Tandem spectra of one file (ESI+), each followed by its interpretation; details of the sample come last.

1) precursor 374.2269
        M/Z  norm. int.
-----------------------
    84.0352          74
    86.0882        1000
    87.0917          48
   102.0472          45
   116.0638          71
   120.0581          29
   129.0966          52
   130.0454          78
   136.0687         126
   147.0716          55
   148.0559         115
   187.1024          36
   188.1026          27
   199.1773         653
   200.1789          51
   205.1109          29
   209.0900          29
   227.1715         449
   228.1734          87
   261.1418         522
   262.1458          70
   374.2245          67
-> C17H32N3O6+; most likely C17H31N3O6 as [M+H]+. No structure assigned. Some main peaks are unassigned, so the spectrum may be mixed. RT 71 s.

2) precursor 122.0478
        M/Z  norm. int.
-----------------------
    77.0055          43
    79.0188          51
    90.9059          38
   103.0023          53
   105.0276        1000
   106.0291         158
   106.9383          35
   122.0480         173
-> Fragments with one fitting formula: 79.0188 C5H3O+. No confident formula. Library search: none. RT 310 s.

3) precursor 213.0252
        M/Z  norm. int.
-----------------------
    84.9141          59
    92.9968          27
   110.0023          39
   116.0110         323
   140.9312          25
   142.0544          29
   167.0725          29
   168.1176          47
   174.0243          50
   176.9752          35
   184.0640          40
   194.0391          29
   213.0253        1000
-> Formula candidates: C6H13O4S2+ (score 0.18, explains 41%). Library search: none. RT 89 s.

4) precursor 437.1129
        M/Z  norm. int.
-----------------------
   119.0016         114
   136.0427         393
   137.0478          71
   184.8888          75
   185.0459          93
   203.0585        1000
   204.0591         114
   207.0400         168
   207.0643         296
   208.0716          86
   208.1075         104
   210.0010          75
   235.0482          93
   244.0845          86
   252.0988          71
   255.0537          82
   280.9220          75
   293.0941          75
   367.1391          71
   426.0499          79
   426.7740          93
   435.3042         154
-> Formula candidates: C18H21N4O7S+ (score 0.11, explains 79%). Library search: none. RT 439 s.

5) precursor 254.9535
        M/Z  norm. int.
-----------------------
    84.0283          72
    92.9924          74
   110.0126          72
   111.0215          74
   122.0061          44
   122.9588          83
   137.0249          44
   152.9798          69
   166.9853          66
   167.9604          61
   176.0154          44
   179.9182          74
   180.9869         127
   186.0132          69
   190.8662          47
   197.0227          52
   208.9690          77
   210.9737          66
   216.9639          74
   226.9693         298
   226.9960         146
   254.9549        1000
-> Reads as inorganic or metal-containing ion. This scan alone may not settle the call. (p = 0.78). RT 190 s.

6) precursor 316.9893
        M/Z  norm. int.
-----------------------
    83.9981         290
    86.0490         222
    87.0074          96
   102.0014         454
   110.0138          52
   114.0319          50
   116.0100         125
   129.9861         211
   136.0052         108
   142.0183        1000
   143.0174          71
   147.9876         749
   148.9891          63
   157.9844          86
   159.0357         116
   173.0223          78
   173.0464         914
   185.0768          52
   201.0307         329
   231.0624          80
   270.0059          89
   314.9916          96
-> Fragments with one fitting formula: 87.0074 C3H3O3+. Formula candidates: C10H9N2O6S2+ (score 0.48, explains 73%). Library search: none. RT 118 s.

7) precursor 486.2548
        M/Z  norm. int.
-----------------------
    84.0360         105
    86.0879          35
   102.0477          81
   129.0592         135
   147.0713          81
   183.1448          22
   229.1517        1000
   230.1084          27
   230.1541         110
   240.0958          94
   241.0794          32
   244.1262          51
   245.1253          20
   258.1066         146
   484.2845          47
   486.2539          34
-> C21H36N5O8+; most likely C21H35N5O8 as [M+H]+. No structure assigned. (p = 0.78). RT 70 s.
Structure candidates for C21H35N5O8 [M+H]+, most likely first: 0.06 CCC(C)C(NC(=O)C1CCCN1C(=O)C(CCC(N)=O)NC(=O)C(N)CCC(=O)O)C(=O)O (in silico) | 0.05 CC(C)CC(NC(=O)C1CCCN1C(=O)C(CCC(N)=O)NC(=O)C(N)CCC(=O)O)C(=O)O (in silico) | 0.89 none of these
Fragment ions: 240.0958: C10H14N3O4+ | 244.1262: C5H18N5O6+ | 258.1066: C10H16N3O5+ | 486.2539: C21H36N5O8+ (precursor)

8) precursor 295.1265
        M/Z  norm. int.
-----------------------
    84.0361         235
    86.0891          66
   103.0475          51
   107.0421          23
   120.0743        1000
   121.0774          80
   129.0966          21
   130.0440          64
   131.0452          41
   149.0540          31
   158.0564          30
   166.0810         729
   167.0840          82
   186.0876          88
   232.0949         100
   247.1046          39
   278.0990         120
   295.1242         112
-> Tentative composition C12H20N2NaO5+. RT 72 s.

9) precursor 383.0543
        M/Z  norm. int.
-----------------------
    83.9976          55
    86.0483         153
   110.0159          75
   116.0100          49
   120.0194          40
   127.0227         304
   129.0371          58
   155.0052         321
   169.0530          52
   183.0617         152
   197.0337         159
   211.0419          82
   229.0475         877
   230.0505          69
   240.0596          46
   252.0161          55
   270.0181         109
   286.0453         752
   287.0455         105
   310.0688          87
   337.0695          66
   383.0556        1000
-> Formula candidates: C15H15N2O8S+ (score 0.25, explains 93%). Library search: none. RT 124 s.

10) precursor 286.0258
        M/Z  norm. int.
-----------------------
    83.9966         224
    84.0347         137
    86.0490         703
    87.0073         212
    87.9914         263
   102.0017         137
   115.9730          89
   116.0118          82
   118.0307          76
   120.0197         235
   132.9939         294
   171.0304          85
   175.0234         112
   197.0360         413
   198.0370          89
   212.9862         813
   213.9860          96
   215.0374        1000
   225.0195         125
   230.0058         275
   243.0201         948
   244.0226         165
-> Precursor loses HNCO to 243.0201. No confident formula. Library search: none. RT 132 s.

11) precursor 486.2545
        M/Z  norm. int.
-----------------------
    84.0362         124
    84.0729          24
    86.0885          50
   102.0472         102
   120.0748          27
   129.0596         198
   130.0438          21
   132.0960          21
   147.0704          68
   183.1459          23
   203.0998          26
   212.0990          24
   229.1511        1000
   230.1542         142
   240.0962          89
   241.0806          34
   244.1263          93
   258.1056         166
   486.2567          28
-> Tentative composition C21H36N5O8+. (p = 0.78). RT 67 s.
Fragment ions: 102.0472: C8H6+• | 240.0962: C10H14N3O4+ | 244.1263: C5H18N5O6+ | 486.2567: C21H36N5O8+ (precursor)

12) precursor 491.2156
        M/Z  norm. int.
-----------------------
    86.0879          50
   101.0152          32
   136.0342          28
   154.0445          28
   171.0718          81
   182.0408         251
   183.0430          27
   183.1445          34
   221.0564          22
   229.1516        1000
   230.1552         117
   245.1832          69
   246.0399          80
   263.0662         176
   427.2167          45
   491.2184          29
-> C20H35N4O8S+; most likely C20H34N4O8S as [M+H]+. No structure assigned. RT 73 s.

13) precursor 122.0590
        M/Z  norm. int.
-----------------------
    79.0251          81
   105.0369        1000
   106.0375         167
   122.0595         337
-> Tentative composition C7H8NO+. This scan alone may not settle the call. Some main peaks are unassigned, so the spectrum may be mixed. RT 391 s.

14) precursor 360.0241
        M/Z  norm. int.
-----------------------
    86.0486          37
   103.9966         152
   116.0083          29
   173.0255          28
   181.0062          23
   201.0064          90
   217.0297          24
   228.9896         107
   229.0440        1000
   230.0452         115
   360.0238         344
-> No confident formula. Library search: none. RT 143 s.

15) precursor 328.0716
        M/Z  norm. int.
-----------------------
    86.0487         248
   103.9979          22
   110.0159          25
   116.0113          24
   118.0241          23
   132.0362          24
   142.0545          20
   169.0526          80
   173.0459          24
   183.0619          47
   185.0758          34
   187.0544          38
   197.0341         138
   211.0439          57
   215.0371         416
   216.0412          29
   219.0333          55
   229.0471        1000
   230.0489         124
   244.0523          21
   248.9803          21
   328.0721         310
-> No confident formula. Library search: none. RT 133 s.

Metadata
Acquired on: maXis
This injection: run type: blank; method: C18 reverse phase, positive ESI, maXis Impact HD
Title: HMP cultures full set
